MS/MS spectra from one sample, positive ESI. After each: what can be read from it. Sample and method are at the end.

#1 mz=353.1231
**>50%** 203.0707 [C12H11O3+]	215.0690 [C13H11O3+]
**15-50%** 107.0480 [C7H7O+]	119.0884	161.0618	175.0753 [C11H11O2+]	187.0728	190.0656	191.0700 [C11H11O3+]	192.0756	204.0705	233.0813 [C13H13O4+]	287.0932	299.0923
Interpretation: Ion formula probably C17H21O8+. A better scan would help confirm this. tR 6.3 min.

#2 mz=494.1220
**>50%** 317.0673 [C13H17O7S+]
**15-50%** 84.0444 [C4H6NO+]	113.0227 [C5H5O3+]	173.0449 [C7H9O5+]	216.0661	244.0471	245.0264 [C13H9O3S+]	254.0832	303.0474	318.0681	347.0705 [C19H13N3O2S+•]	365.0799 [C16H17N2O6S+]	419.1029 [C20H21NO7S+•]	494.1279
Interpretation: Likely formula C21H23N3O9S ([M+H]+, ion C21H24N3O9S+). A better scan would help confirm this. tR 8.0 min.
Chance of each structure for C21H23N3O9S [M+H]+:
- 0.11 CC1=C(SCC(NC(=O)CCC(N)C(=O)O)C(=O)NCC(=O)O)C(=O)c2c(O)cccc2C1=O
- 0.89 other

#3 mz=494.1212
**>50%** 216.0633 [C4H14N3O5S+]	244.0444 [C9H10NO7+]	245.0283 [C9H9O8+]	262.0532 [C13H12NO3S+]	347.0688 [C16H15N2O5S+]	494.1211 [C21H24N3O9S+ (precursor)]
**15-50%** 84.0424	189.0357	189.0542 [C11H9O3+]	201.0518 [C10H7N3O2+•]	230.0764 [C8H12N3O5+]	348.0757 [C16H16N2O5S+•]	365.0805 [C16H17N2O6S+]	419.0911 [C19H19N2O7S+]
Interpretation: Likely formula C21H23N3O9S ([M+H]+, ion C21H24N3O9S+). tR 7.4 min.
Chance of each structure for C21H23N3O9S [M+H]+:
- 0.50 CC1=C(SCC(NC(=O)CCC(N)C(=O)O)C(=O)NCC(=O)O)C(=O)c2c(O)cccc2C1=O
- 0.50 other

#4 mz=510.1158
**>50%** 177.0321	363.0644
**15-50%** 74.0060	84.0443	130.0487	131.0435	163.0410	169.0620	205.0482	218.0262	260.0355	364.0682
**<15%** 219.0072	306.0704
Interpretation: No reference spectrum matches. No confident formula. Small ions: 84.0443 C4H6NO+. Possible markers: 84.0443 (glutamate or glutamine fragment). tR 7.4 min.

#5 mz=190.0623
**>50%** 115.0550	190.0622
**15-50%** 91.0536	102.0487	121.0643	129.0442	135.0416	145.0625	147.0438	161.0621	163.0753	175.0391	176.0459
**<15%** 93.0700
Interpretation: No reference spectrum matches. Ranked ion formulas (unconfirmed): C7H13NO3P+ (score 0.30, explains 49%). Small ions: 129.0442 C8H5N2+, 93.0700 C7H9+, 91.0536 C7H7+. Possible markers: 91.0536 (benzyl or tropylium). tR 7.2 min.

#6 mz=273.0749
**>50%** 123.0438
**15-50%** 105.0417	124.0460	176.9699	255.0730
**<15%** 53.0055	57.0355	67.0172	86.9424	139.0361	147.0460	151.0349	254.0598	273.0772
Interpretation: The ion is C15H13O5+. Some main peaks are unassigned, so the spectrum may be mixed. tR 7.9 min.

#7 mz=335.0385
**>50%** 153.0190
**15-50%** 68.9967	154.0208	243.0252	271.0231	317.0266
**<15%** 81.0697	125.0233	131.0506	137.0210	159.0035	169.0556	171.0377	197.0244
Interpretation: The ion is C15H11O9+. A better scan would help confirm this. tR 7.2 min.

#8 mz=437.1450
**>50%** 107.0484 [C7H7O+]
**15-50%** 317.1029
**<15%** 97.9457	108.0513	149.0583	153.0297	193.0517	211.0609	217.0459	235.0612	245.0238	341.1020 [C19H17O6+]	353.0901	383.1098 [C21H19O7+]
Interpretation: [M+H]+ of C21H24O10; a weak lead is Nothofagin, O=C(CCc1ccc(O)cc1)c1c(O)cc(O)c(C2OC(CO)C(O)C(O)C2O)c1O or something close to it. A better scan would help confirm this. tR 7.5 min.
Chance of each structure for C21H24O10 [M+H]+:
- 0.10 Phloridzin, O=C(CCc1ccc(O)cc1)c1c(O)cc(O)cc1OC1OC(CO)C(O)C(O)C1O
- 0.06 O=C(CCc1ccc(O)cc1)c1c(O)cc(O)cc1OC1OC(O)C(O)C(CO)C1O
- 0.06 Nothofagin, O=C(CCc1ccc(O)cc1)c1c(O)cc(O)c(C2OC(CO)C(O)C(O)C2O)c1O
- 0.78 other

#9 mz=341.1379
**>50%** 137.0591 [C8H9O2+]
**15-50%** 175.0743 [C11H11O2+]	187.0709	279.1026
**<15%** 132.0576	138.0649	195.1355	202.0797	203.0844 [C16H11+]	251.0690 [C16H11O3+]	252.1122	273.0913 [C19H13O2+]	276.0750	291.1007 [C19H15O3+]
Interpretation: Ion formula probably C20H21O5+. tR 7.6 min.

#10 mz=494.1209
**>50%** 347.0691 [C16H15N2O5S+]
**15-50%** 84.0442 [C4H6NO+]	216.0640	244.0411	245.0268 [C13H9O3S+]	262.0526 [C13H12NO3S+]	365.0804 [C16H17N2O6S+]	494.1229 [C21H24N3O9S+ (precursor)]
**<15%** 189.0544 [C11H9O3+]	210.0515	219.0142	273.0191 [C12H7N3O3S+•]	348.0711	419.0882 [C19H19N2O7S+]
Interpretation: [M+H]+ of C21H23N3O9S; a weak lead is CC1=C(SCC(NC(=O)CCC(N)C(=O)O)C(=O)NCC(=O)O)C(=O)c2c(O)cccc2C1=O or something close to it. Likely class: Carboxylic acids and derivatives. tR 6.4 min.
Chance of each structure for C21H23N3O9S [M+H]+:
- 0.50 CC1=C(SCC(NC(=O)CCC(N)C(=O)O)C(=O)NCC(=O)O)C(=O)c2c(O)cccc2C1=O
- 0.50 other

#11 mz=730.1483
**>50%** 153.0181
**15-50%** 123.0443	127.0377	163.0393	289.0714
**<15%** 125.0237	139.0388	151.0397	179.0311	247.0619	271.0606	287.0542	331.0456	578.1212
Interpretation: Ion formula probably C37H29O16+. What was isolated is the M+1 isotope of that ion. tR 6.8 min.

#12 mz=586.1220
**>50%** 139.0385 [C7H7O3+]	153.0188 [C7H5O4+]
**15-50%** 123.0464 [C4H11O2S+]	127.0387 [C6H7O3+]
**<15%** 105.0354	135.0461 [C5H11O2S+]	153.0503	154.0221	167.0712	171.0279 [C7H7O5+]	188.0339 [C10H6NO3+]	283.0226	289.0796 [C11H15NO8+•]	340.0681 [C11H18NO9S+]
Interpretation: Ion formula probably C24H28NO14S+. A better scan would help confirm this. tR 7.7 min.

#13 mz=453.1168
**>50%** 139.0387 [C7H7O3+]
**15-50%** 123.0431 [C7H7O2+]
**<15%** 70.9490	93.0319	116.8515	133.0647 [C9H9O+]	140.0386	146.0677	163.0391 [C9H7O3+]	163.0630	204.0661	207.0074	247.0606 [C13H11O5+]	273.0697
Interpretation: Likely formula C24H20O9 ([M+H]+, ion C24H21O9+). Likely class: Flavonoids. tR 8.7 min.
Chance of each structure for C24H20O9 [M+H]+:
- 0.51 O=C(C=Cc1ccc(O)c(O)c1)OC1Cc2c(O)cc(O)cc2OC1c1ccc(O)c(O)c1
- 0.03 Cinchonain-Ib, O=C1CC(c2ccc(O)c(O)c2)c2c(cc(O)c3c2OC(c2ccc(O)c(O)c2)C(O)C3)O1
- 0.46 other

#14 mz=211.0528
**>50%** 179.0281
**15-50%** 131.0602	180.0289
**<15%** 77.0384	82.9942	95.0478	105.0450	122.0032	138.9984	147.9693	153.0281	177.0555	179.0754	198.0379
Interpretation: The ion is C9H11N2O2S+. A better scan would help confirm this. tR 8.8 min.

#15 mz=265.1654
**>50%** 46.0649 [C2H8N+]
**15-50%** 72.0446 [C3H6NO+]
**<15%** 47.0681	77.0386	175.0532	220.1093	221.1109	265.1658 [C13H21N4O2+ (precursor)]
Interpretation: [M+H]+ of C13H20N4O2; best candidate, uncertain: 3,3'-(4-Methylbenzene-1,3-diyl)bis(1,1-dimethylurea), Cc1ccc(NC(=O)N(C)C)cc1NC(=O)N(C)C. Likely class: Benzene and substituted derivatives. tR 6.7 min.
Chance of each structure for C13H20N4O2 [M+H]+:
- 0.60 3,3'-(4-Methylbenzene-1,3-diyl)bis(1,1-dimethylurea), Cc1ccc(NC(=O)N(C)C)cc1NC(=O)N(C)C
- 0.19 Cc1c(NC(=O)N(C)C)cccc1NC(=O)N(C)C
- 0.21 other

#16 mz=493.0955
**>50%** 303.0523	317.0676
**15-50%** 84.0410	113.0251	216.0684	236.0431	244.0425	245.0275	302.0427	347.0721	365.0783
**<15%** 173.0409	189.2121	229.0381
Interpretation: The ion is C22H21O13+. A better scan would help confirm this. tR 8.0 min.

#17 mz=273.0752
**>50%** 123.0438 [C7H7O2+]
**15-50%** 68.9992	77.0386 [C6H5+]	163.0359
**<15%** 78.0421	105.0331 [C7H5O+]	105.0442	117.0669	123.0846	124.0768	139.0400	142.0614	152.0611	202.0605
Interpretation: Ion formula probably C15H13O5+. tR 7.1 min.

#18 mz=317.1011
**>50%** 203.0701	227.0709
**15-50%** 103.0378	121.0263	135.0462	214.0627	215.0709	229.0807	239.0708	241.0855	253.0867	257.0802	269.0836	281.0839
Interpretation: The ion is C17H17O6+. A better scan would help confirm this. tR 6.3 min.

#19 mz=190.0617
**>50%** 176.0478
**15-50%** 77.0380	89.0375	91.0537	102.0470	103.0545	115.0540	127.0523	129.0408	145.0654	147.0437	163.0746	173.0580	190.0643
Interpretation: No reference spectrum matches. No confident formula. Small ions: 115.0540 C9H7+, 91.0537 C7H7+, 77.0380 C6H5+. Possible markers: 91.0537 (benzyl or tropylium). tR 6.6 min.

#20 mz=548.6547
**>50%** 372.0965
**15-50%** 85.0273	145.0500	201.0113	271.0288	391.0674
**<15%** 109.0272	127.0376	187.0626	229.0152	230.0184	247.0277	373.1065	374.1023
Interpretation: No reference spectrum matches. No confident formula. tR 6.4 min.

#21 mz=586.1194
**>50%** 153.0179 [C7H5O4+]
**15-50%** 123.0450
**<15%** 125.0228 [C6H5O3+]	127.0386 [C6H7O3+]	139.0406	154.0209	163.0394 [C9H7O3+]	165.0551 [C9H9O3+]	247.0584 [C13H11O5+]	273.0551	289.0709 [C15H13O6+]	340.0729	349.0813 [C13H19NO8S+•]	434.0946
Interpretation: Ion formula probably C24H28NO14S+. A better scan would help confirm this. tR 6.5 min.

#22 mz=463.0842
**>50%** 287.0532 [C15H11O6+]
**15-50%** 288.0599
**<15%** 71.0121	73.0031	85.0285 [C4H5O2+]	107.0596	108.0530	113.0210	131.0365	159.0317	165.0155	258.0522	288.7577	289.0643
Interpretation: Likely formula C21H18O12 ([M+H]+, ion C21H19O12+). A better scan would help confirm this. tR 7.8 min.
Chance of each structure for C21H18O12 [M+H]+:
- 0.23 Scutellarein-7-glucuronide, O=C(O)C1OC(Oc2cc3oc(-c4ccc(O)cc4)cc(=O)c3c(O)c2O)C(O)C(O)C1O
- 0.77 other

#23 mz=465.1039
**>50%** 303.0493 [C15H11O7+]
**<15%** 87.0451	111.0046	153.0216	200.0450	221.1616	287.0522	289.3353	302.8487	302.9905	304.0512	305.0631	317.0397
Interpretation: The ion is C21H21O12+. A better scan would help confirm this. tR 7.9 min.

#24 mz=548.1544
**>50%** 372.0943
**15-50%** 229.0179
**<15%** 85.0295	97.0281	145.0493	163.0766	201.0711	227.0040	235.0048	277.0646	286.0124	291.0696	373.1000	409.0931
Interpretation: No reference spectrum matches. No confident formula. Small ions: 97.0281 C5H5O2+. tR 6.3 min.

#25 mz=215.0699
**>50%** 187.0758 [C12H11O2+]
**15-50%** 115.0520	116.0615 [C9H8+•]	131.0851 [C10H11+]	159.0805 [C11H11O+]	188.0795	215.0698 [C13H11O3+ (precursor)]
**<15%** 45.0317	89.0368	91.0520	102.0427	157.0792	171.0464	200.0477
Interpretation: Ion formula probably C13H11O3+. tR 7.3 min.

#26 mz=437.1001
**>50%** 84.0440 [C4H6NO+]	308.0581 [C14H14NO5S+]
**15-50%** 204.0652 [C11H10NO3+]	216.0646 [C12H10NO3+]	219.0117	245.0256 [C13H9O3S+]	291.0298	309.0595	437.1020 [C19H21N2O8S+ (precursor)]
**<15%** 189.0520	217.0318 [C12H9O2S+]	220.0147	292.0351	374.0719 [C17H14N2O8+•]
Interpretation: Likely formula C19H20N2O8S ([M+H]+, ion C19H21N2O8S+). Likely class: Carboxylic acids and derivatives. tR 6.5 min.
Chance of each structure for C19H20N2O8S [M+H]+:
- 0.13 CC1=C(SCC(NC(=O)CCC(N)C(=O)O)C(=O)O)C(=O)c2c(O)cccc2C1=O (in silico)
- 0.87 other

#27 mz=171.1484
**>50%** 46.0646 [C2H8N+]
**15-50%** 55.0534 [C4H7+]	72.0438 [C3H6NO+]	83.0849 [C6H11+ from *C1CCCCC1]	89.0719
**<15%** 72.9327	88.9610	88.9880	89.0919	89.9395	106.9904	128.9517	130.0112	171.1472 [C9H19N2O+ (precursor)]
Interpretation: [M+H]+ of C9H18N2O, probably 3-Cyclohexyl-1,1-dimethylurea, CN(C)C(=O)NC1CCCCC1. Likely class: Organic carbonic acids and derivatives. A better scan would help confirm this. tR 8.8 min.
Chance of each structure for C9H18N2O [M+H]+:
- 0.86 3-Cyclohexyl-1,1-dimethylurea, CN(C)C(=O)NC1CCCCC1
- 0.14 other

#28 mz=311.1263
**>50%** 137.0601 [C8H9O2+]
**15-50%** 95.0600	128.0615 [C10H8+•]	175.0735	187.0750 [C12H11O2+]	189.0695 [C15H9+]	190.0782	218.0723 [C16H10O+•]	219.0805 [C16H11O+]	251.1073	252.1137	264.0744	279.0951
**<15%** 151.0514
Interpretation: Likely formula C19H18O4 ([M+H]+, ion C19H19O4+). tR 7.6 min.
Chance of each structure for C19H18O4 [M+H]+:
- 0.05 COc1ccc2c(c1)C(=Cc1ccc(O)c(OC)c1)C(=O)CC2
- 0.04 COc1ccc2c(c1)CCC(=Cc1ccc(O)c(OC)c1)C2=O
- 0.04 COc1ccc2c(c1)CCC(=O)C2=Cc1ccc(O)c(OC)c1
- 0.03 COc1ccc2c(c1)CCC(=Cc1ccc(OC)c(O)c1)C2=O
- 0.03 COc1ccc2c(c1)C(=Cc1ccc(OC)c(O)c1)C(=O)CC2
- 0.81 other

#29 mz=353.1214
**>50%** 85.0281 [C4H5O2+]	191.0693 [C11H11O3+]
**15-50%** 69.0349	91.0380 [C3H7O3+]	97.0277 [C5H5O2+]	99.0420	127.0428	145.0644 [C10H9O+]	149.0591 [C9H9O2+]	163.0780	176.0471 [C10H8O3+•]	189.0569	192.0748
**<15%** 135.0439 [C8H7O2+]
Interpretation: Likely formula C17H20O8 ([M+H]+, ion C17H21O8+). tR 7.3 min.

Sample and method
Organism: Nepenthes x ventrata
MS platform: Bruker Daltonics maXis series
Run details: method: concentrated injection, positive mode; extract: polar (methanol buffer); time: 72 h; material: pitcher tissue; treatment: fed Drosophila melanogaster
Project: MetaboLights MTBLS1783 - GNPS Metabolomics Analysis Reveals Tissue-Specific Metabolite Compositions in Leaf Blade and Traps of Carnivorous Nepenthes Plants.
Tags: GNPS Metabolomics MetaboLights
